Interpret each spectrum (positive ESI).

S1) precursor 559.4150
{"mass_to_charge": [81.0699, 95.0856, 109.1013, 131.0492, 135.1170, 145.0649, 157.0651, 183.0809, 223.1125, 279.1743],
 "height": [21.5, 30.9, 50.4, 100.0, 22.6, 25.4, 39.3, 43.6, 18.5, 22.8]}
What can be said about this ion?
Candidate ion formulas, none certain: C38H55O3+ (score 0.80, explains 92%). Assuming C38H55O3+: fragment formulas: 279.1743 C20H23O+, 223.1125 C16H15O+, 183.0809 C13H11O+, 157.0651 C11H9O+, 145.0649 C10H9O+, 135.1170 C10H15+, 131.0492 C9H7O+, 109.1013 C8H13+, 95.0856 C7H11+, 81.0699 C6H9+. RT 13.8 min.

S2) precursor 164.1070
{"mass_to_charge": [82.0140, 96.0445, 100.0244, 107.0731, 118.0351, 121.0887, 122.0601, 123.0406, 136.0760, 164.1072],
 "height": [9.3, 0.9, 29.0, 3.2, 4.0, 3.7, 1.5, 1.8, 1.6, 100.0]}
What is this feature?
Tentative composition C10H14NO+. RT 0.7 min.

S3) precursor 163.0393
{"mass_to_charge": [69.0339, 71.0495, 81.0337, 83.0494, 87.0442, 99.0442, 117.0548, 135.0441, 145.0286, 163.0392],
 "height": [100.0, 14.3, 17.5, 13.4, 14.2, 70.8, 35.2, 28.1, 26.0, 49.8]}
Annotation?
Composition C9H7O3+; not identified further. RT 0.7 min.

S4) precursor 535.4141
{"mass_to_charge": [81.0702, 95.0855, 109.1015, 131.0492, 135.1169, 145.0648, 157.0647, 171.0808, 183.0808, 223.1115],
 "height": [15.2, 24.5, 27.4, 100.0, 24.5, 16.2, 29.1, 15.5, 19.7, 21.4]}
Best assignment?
Candidate ion formulas, none certain: C36H55O3+ (score 0.48, explains 87%). RT 12.6 min.

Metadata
Source: Paenibacillus peoriae
MS platform: Q Exactive
Preparation in this study: Cultures in spent coffee grounds extracted with methanol-water; reverse-phase C18 LC-MS/MS on a Q Exactive in positive ion mode.
Time: 2 days
Treatment: inoculated with Paenibacillus
Extract: methanol-water 1:1
Material: spent coffee grounds
Method: C18 positive mode Q Exactive
Dataset: Paenibacillus in spent coffee grounds
Accession: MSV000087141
